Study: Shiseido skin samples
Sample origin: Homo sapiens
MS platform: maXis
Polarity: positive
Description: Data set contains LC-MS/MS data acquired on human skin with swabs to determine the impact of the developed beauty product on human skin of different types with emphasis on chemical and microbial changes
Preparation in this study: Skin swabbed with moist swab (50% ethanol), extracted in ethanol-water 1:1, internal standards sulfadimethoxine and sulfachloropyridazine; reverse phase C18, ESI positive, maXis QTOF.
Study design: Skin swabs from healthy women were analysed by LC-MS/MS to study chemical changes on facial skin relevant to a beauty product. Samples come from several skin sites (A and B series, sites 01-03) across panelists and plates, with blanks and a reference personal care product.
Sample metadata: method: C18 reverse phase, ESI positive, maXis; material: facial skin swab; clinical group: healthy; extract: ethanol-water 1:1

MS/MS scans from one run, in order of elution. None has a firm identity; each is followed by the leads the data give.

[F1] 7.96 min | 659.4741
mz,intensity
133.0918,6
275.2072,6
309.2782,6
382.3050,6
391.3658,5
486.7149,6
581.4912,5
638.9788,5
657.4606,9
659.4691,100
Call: Tentative composition C34H68NaO10+. Another ion of the same compound would help confirm this.

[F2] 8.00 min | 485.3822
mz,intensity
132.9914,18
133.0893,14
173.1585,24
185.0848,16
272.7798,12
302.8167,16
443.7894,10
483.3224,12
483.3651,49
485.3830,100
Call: Composition C26H54NaO6+; not identified further. Another ion of the same compound would help confirm this.

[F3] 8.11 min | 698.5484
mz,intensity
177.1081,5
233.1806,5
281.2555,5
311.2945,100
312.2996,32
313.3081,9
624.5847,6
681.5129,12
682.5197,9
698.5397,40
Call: [M+NH4]+ of C36H72O11; a weak lead is CCCCCCCCCCCCCCCCCC(=O)OCCOCCOCCOCCOCCOCCOCCOCCOCCO or something close to it.
Chance of each structure for C36H72O11 [M+NH4]+: CCCCCCCCCCCCCCCCCC(=O)OCCOCCOCCOCCOCCOCCOCCOCCOCCO (0.66) | something else (0.34)
Peaks: 311.2945 C20H39O2+ | 313.3081 C20H41O2+ | 681.5129 C36H73O11+ (NH3 lost) | 698.5397 C36H76NO11+ (precursor)

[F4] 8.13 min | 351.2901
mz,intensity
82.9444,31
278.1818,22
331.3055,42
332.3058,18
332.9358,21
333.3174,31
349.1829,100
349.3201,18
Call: Tentative composition C20H40NaO3+. Another ion of the same compound would help confirm this. Much of the strong signal is not assigned to this ion.

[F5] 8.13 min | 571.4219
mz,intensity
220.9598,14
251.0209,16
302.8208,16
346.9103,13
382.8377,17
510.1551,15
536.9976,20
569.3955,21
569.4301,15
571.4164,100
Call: Tentative composition C30H60NaO8+. Another ion of the same compound would help confirm this.

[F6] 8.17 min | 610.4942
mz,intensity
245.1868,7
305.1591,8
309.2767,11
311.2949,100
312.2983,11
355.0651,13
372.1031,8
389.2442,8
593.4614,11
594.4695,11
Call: Tentative composition C32H68NO9+. Another ion of the same compound would help confirm this.
Peaks: 305.1591 C14H25O7+ | 309.2767 C20H37O2+ | 311.2949 C20H39O2+ | 593.4614 C32H65O9+ (NH3 lost)

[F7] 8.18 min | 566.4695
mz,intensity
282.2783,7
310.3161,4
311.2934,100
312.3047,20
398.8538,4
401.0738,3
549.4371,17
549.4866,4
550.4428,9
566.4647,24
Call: [M+NH4]+ of C30H60O8; a weak lead is CCCCCCCCCCCCCCCCCC(=O)OCCOCCOCCOCCOCCOCCO or something close to it. Class: Fatty Acyls. A better scan would help confirm this.
Chance of each structure for C30H60O8 [M+NH4]+: CCCCCCCCCCCCCCCCCC(=O)OCCOCCOCCOCCOCCOCCO (0.62) | something else (0.38)
Peaks: 282.2783 C18H36NO+ | 311.2934 C20H39O2+ | 549.4371 C30H61O8+ (NH3 lost) | 566.4647 C30H64NO8+ (precursor)

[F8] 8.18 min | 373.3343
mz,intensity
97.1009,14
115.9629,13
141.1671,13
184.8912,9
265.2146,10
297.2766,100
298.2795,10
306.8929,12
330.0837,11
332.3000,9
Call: Tentative composition C22H45O4+. A better scan would help confirm this.
Peaks: 97.1009 C7H13+ | 297.2766 C19H37O2+ (C3H8O2 lost)

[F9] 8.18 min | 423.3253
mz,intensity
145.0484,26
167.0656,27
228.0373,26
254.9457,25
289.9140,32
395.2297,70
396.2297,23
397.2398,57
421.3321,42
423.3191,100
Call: Tentative composition C27H44NaO2+. Another ion of the same compound would help confirm this. Much of the strong signal is not assigned to this ion.

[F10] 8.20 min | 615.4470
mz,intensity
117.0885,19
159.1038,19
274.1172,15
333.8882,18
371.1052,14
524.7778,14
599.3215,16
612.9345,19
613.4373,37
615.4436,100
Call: Composition C32H64NaO9+; not identified further. Another ion of the same compound would help confirm this. Much of the strong signal is not assigned to this ion.

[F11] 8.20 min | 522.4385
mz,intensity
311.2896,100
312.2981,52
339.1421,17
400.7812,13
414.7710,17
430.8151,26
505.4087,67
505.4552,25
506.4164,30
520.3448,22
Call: Composition C28H60NO7+; not identified further. A better scan would help confirm this.

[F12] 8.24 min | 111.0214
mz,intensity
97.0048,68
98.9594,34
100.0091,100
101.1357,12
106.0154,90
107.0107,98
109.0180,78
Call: Tentative composition C2H8O3P+. A better scan would help confirm this.

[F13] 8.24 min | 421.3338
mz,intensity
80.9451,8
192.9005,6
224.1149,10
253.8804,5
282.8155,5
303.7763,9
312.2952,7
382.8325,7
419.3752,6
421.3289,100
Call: Tentative composition C24H46NaO4+. Another ion of the same compound would help confirm this.

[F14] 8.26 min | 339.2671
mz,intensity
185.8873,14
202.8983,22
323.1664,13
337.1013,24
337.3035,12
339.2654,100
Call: Tentative composition C22H36NaO+. Another ion of the same compound would help confirm this.

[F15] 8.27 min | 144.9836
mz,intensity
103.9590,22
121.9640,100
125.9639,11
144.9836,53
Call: Composition C5H2N2NaS+; not identified further. A better scan would help confirm this. Much of the strong signal is not assigned to this ion.

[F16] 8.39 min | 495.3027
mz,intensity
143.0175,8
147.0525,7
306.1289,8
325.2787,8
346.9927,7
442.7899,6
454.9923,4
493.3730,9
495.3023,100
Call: Composition C29H45NaO3P+; not identified further. Another ion of the same compound would help confirm this.

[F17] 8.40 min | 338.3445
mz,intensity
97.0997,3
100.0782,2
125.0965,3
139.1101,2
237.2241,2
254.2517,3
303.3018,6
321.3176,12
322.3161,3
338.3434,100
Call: Tentative composition C22H44NO+.
Peaks: 97.0997 C7H13+ | 125.0965 C8H13O+ | 139.1101 C9H15O+ | 237.2241 C16H29O+ | 303.3018 C22H39+ (H2O + NH3 lost) | 321.3176 C22H41O+ (NH3 lost) | 338.3434 C22H44NO+ (precursor)

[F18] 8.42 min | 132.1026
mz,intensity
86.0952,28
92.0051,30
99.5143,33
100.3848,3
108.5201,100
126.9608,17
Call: Likely formula C6H13NO2 ([M+H]+, ion C6H14NO2+). Much of the strong signal is not assigned to this ion.

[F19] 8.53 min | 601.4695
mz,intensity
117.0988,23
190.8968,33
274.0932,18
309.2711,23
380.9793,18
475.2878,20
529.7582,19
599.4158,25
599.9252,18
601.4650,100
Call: Tentative composition C32H66NaO8+. Another ion of the same compound would help confirm this. Much of the strong signal is not assigned to this ion.

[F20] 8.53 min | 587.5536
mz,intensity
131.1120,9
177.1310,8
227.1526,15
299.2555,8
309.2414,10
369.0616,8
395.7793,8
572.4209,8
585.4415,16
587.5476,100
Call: Composition C36H72N2NaO2+; not identified further. Another ion of the same compound would help confirm this.

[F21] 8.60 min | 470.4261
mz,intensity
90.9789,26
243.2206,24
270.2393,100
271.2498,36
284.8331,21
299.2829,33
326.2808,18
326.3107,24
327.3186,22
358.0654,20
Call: Composition C28H56NO4+; not identified further. A better scan would help confirm this. Much of the strong signal is not assigned to this ion.

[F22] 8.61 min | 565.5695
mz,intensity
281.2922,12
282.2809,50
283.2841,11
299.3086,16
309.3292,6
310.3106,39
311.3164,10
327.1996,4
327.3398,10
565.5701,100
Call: [M+H]+ of C36H72N2O2; probably N-[2-(hexadecanoylamino)ethyl]octadecanamide, CCCCCCCCCCCCCCCCCC(=O)NCCNC(=O)CCCCCCCCCCCCCCC or a near isomer.
Chance of each structure for C36H72N2O2 [M+H]+: N-[2-(hexadecanoylamino)ethyl]octadecanamide, CCCCCCCCCCCCCCCCCC(=O)NCCNC(=O)CCCCCCCCCCCCCCC (0.71) | something else (0.29)
Peaks: 281.2922 C18H37N2+ | 282.2809 C18H36NO+ | 299.3086 C18H39N2O+ | 309.3292 C20H41N2+ | 310.3106 C20H40NO+ | 327.3398 C20H43N2O+ | 565.5701 C36H73N2O2+ (precursor)

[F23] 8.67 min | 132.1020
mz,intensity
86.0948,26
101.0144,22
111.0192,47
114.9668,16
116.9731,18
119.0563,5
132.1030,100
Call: Likely formula C6H13NO2 ([M+H]+, ion C6H14NO2+).

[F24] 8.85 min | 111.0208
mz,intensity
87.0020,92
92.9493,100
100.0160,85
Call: Tentative composition C2H8O3P+.

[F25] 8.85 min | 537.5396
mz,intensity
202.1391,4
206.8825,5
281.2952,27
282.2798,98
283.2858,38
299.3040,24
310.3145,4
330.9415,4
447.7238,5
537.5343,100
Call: [M+H]+ of C34H68N2O2; a weak lead is N-[2-(hexadecanoylamino)ethyl]hexadecanamide, CCCCCCCCCCCCCCCC(=O)NCCNC(=O)CCCCCCCCCCCCCCC or something close to it. Class: Fatty Acyls.
Chance of each structure for C34H68N2O2 [M+H]+: N-[2-(hexadecanoylamino)ethyl]hexadecanamide, CCCCCCCCCCCCCCCC(=O)NCCNC(=O)CCCCCCCCCCCCCCC (0.69) | something else (0.31)
Peaks: 281.2952 C18H37N2+ | 282.2798 C18H36NO+ | 299.3040 C18H39N2O+ | 537.5343 C34H69N2O2+ (precursor)

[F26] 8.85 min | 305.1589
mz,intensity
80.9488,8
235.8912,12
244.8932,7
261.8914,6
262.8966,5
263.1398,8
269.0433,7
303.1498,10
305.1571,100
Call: Tentative composition C12H26NaO7+. Another ion of the same compound would help confirm this.

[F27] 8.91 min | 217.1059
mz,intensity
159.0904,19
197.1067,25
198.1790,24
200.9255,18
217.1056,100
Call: Reads as inorganic or metal-containing ion. A better scan would help confirm this.

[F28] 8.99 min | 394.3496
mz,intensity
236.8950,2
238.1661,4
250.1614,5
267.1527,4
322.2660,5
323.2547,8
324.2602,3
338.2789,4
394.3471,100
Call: Tentative composition C28H44N+. A better scan would help confirm this.

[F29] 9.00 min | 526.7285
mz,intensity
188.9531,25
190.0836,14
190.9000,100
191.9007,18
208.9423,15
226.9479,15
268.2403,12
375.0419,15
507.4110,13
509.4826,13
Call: Reads as inorganic or metal-containing ion. A better scan would help confirm this.

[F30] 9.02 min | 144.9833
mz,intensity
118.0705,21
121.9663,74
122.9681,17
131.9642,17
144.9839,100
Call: Tentative composition C5H2N2NaS+. A better scan would help confirm this. Much of the strong signal is not assigned to this ion.

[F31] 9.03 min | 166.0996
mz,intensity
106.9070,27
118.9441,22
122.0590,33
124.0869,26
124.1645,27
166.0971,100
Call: Tentative composition C8H12N3O+. A better scan would help confirm this.

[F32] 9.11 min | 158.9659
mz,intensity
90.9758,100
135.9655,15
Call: Probably not a sample metabolite as such: salt cluster ion, C2H2O4Na3+. A better scan would help confirm this.

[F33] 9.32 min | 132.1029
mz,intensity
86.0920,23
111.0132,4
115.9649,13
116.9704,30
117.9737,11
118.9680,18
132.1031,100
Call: Composition C6H14NO2+; not identified further. A better scan would help confirm this.

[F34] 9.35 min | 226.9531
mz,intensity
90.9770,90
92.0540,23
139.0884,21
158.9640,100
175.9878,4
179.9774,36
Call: Reads as inorganic or metal-containing ion.
